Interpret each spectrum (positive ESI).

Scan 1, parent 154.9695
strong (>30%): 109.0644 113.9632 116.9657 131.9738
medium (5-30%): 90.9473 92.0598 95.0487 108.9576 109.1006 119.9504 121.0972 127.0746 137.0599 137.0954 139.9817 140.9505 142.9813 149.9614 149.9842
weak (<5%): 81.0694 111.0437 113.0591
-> Reads as inorganic or metal-containing ion. Retention time: 14.9 min.

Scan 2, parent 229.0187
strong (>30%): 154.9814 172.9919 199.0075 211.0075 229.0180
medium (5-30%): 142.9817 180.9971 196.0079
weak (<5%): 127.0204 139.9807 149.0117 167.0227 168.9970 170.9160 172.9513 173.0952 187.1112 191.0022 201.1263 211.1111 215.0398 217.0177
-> Losses from the precursor: H2O to 211.0075, CH2O to 199.0075. Retention time: 15.0 min.

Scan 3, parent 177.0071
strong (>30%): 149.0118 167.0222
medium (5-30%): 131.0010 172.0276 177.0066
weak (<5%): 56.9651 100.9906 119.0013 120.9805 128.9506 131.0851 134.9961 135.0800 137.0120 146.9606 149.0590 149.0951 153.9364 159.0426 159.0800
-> Reads as metal adduct ion. Retention time: 15.0 min.

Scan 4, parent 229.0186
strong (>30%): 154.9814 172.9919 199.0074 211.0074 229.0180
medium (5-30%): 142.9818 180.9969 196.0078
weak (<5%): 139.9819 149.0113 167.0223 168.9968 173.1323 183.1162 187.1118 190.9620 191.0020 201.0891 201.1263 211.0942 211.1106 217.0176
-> Losses from the precursor: H2O to 211.0074, CH2O to 199.0074. Retention time: 15.0 min.

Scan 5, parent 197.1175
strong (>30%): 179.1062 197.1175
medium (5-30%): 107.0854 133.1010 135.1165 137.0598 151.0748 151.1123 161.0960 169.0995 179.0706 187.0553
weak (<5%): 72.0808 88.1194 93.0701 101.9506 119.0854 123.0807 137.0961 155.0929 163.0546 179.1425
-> Likely Loliolide, CC1(C)CC(O)CC2(C)OC(=O)C=C12 or a close isomer (C11H16O3, [M+H]+). Retention time: 15.1 min.
Possible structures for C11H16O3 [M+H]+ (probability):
- Loliolide, CC1(C)CC(O)CC2(C)OC(=O)C=C12 0.43
- none of these 0.57
Annotated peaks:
- m/z 93.0701 C7H9+
- m/z 107.0854 C8H11+ loss of C3H6O3
- m/z 119.0854 C9H11+ loss of C2H6O3
- m/z 123.0807 C8H11O+ loss of C3H6O2
- m/z 133.1010 C10H13+ loss of CH2O2 + H2O
- m/z 135.1165 C10H15+ loss of CH2O3
- m/z 137.0598 C8H9O2+ loss of C3H8O
- m/z 137.0961 C9H13O+ loss of C2H4O2
- m/z 151.0748 C9H11O2+ loss of C2H6O
- m/z 161.0960 C11H13O+ loss of 2 H2O
- m/z 179.1062 C11H15O2+ loss of H2O
- m/z 197.1175 C11H17O3+ (precursor)

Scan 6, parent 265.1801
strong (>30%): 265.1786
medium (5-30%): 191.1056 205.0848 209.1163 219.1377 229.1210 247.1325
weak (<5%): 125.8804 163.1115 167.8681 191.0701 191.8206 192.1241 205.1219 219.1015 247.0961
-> Ion formula C16H25O3+; adduct and structure open. This scan alone may not settle the call. Retention time: 15.2 min.

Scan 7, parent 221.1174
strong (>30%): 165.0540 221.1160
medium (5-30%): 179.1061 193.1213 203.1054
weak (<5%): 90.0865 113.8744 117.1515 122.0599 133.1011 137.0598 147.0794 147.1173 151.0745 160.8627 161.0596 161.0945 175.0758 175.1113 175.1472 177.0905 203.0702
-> Ion C13H17O3+, likely [M+H]+ of C13H16O3; structure open. Retention time: 15.3 min.
Annotated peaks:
- m/z 137.0598 C8H9O2+ loss of C5H8O
- m/z 147.0794 C10H11O+ loss of C3H6O2
- m/z 151.0745 C9H11O2+ loss of C4H6O
- m/z 161.0945 C11H13O+ loss of C2H4O2
- m/z 165.0540 C9H9O3+ loss of C4H8
- m/z 175.1113 C12H15O+ loss of CH2O2
- m/z 179.1061 C11H15O2+ loss of C2H2O
- m/z 193.1213 C12H17O2+ loss of CO
- m/z 203.1054 C13H15O2+ loss of H2O
- m/z 221.1160 C13H17O3+ (precursor)

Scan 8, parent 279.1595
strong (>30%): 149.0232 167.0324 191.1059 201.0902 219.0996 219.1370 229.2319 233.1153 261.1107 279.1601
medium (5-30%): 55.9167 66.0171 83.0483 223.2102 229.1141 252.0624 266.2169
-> Ion formula C16H23O4+; adduct and structure open. This scan alone may not settle the call. Retention time: 15.4 min.
Annotated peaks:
- m/z 83.0483 C5H7O+
- m/z 149.0232 C8H5O3+
- m/z 167.0324 C8H7O4+
- m/z 191.1059 C12H15O2+ loss of C4H8O2
- m/z 201.0902 C13H13O2+ loss of C3H10O2
- m/z 219.1370 C14H19O2+ loss of C2H4O2
- m/z 233.1153 C14H17O3+ loss of C2H6O
- m/z 279.1601 C16H23O4+ (precursor)

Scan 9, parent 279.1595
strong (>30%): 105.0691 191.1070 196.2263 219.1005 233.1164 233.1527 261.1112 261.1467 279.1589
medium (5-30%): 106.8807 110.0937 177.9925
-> Ion C16H23O4+, likely [M+H]+ of C16H22O4; structure open. Retention time: 15.4 min.
Annotated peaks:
- m/z 105.0691 C8H9+
- m/z 219.1005 C13H15O3+ loss of C3H8O
- m/z 233.1164 C14H17O3+ loss of C2H6O
- m/z 233.1527 C15H21O2+ loss of CH2O2
- m/z 261.1467 C16H21O3+ loss of H2O
- m/z 279.1589 C16H23O4+ (precursor)

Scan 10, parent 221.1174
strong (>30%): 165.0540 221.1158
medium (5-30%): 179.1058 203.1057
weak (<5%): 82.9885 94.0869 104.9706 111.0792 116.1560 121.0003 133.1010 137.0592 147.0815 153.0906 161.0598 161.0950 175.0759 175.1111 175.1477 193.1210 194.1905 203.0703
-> Ion C13H17O3+, likely [M+H]+ of C13H16O3; structure open. Retention time: 15.5 min.
Annotated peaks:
- m/z 137.0592 C8H9O2+ loss of C5H8O
- m/z 161.0950 C11H13O+ loss of C2H4O2
- m/z 165.0540 C9H9O3+ loss of C4H8
- m/z 175.1111 C12H15O+ loss of CH2O2
- m/z 179.1058 C11H15O2+ loss of C2H2O
- m/z 193.1210 C12H17O2+ loss of CO
- m/z 203.1057 C13H15O2+ loss of H2O
- m/z 221.1158 C13H17O3+ (precursor)

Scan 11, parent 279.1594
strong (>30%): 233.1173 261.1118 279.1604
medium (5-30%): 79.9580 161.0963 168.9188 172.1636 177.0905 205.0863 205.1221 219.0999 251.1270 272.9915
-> Ion formula probably C16H23O4+. Retention time: 15.6 min.

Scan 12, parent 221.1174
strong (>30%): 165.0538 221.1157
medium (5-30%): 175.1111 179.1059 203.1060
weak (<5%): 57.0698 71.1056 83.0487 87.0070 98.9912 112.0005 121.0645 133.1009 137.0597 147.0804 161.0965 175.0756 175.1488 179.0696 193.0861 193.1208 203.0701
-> Ion C13H17O3+, likely [M+H]+ of C13H16O3; structure open. Retention time: 15.7 min.
Annotated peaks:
- m/z 121.0645 C8H9O+
- m/z 133.1009 C10H13+ loss of C3H4O3
- m/z 137.0597 C8H9O2+ loss of C5H8O
- m/z 147.0804 C10H11O+ loss of C3H6O2
- m/z 165.0538 C9H9O3+ loss of C4H8
- m/z 175.0756 C11H11O2+ loss of C2H6O
- m/z 175.1111 C12H15O+ loss of CH2O2
- m/z 179.1059 C11H15O2+ loss of C2H2O
- m/z 193.0861 C11H13O3+ loss of C2H4
- m/z 193.1208 C12H17O2+ loss of CO
- m/z 203.1060 C13H15O2+ loss of H2O
- m/z 221.1157 C13H17O3+ (precursor)

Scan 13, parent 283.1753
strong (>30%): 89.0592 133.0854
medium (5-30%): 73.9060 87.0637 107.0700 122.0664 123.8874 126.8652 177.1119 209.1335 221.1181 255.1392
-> Candidate ion formulas, none certain: C12H27O7+ (score 0.75, explains 53%). The first would be C12H26O7 as [M+H]+. Assuming C12H27O7+: main product ions: 177.1119 C8H17O4+, 133.0854 C6H13O3+, 107.0700 C4H11O3+, 89.0592 C4H9O2+. Retention time: 15.8 min.

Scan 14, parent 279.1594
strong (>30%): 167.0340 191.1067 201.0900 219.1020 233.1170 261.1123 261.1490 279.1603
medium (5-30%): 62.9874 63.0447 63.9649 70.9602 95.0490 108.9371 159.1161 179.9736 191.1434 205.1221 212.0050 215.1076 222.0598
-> Ion formula C16H23O4+; adduct and structure open. This scan alone may not settle the call. Retention time: 15.8 min.

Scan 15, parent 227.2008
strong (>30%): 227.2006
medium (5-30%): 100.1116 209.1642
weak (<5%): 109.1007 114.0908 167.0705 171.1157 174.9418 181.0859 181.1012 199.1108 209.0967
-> Small ions: 109.1007 C8H13+. Retention time: 15.8 min.

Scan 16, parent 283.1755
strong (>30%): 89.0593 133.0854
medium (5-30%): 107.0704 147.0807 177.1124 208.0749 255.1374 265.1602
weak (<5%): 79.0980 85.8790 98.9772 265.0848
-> Likely Hexaethylene glycol, OCCOCCOCCOCCOCCOCCO or a close isomer (C12H26O7, [M+H]+). Class: Organooxygen compounds. Retention time: 16.0 min.
Possible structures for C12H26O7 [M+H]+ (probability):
- Hexaethylene glycol, OCCOCCOCCOCCOCCOCCO 0.40
- none of these 0.60
Annotated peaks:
- m/z 89.0593 C4H9O2+
- m/z 107.0704 C4H11O3+
- m/z 133.0854 C6H13O3+
- m/z 147.0807 C10H11O+
- m/z 177.1124 C8H17O4+

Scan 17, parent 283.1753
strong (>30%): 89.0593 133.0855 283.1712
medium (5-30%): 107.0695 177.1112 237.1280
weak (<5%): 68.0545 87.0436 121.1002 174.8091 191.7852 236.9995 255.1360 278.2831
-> Likely Hexaethylene glycol, OCCOCCOCCOCCOCCOCCO or a close isomer (C12H26O7, [M+H]+). Class: Organooxygen compounds. Retention time: 16.0 min.
Possible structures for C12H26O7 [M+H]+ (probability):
- Hexaethylene glycol, OCCOCCOCCOCCOCCOCCO 0.41
- none of these 0.59
Annotated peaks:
- m/z 87.0436 C4H7O2+
- m/z 89.0593 C4H9O2+
- m/z 107.0695 C4H11O3+
- m/z 121.1002 C9H13+
- m/z 133.0855 C6H13O3+
- m/z 177.1112 C8H17O4+
- m/z 283.1712 C12H27O7+ (precursor)

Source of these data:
Source given for the study: environmental samples
Instrument: LTQ Orbitrap Elite
Material: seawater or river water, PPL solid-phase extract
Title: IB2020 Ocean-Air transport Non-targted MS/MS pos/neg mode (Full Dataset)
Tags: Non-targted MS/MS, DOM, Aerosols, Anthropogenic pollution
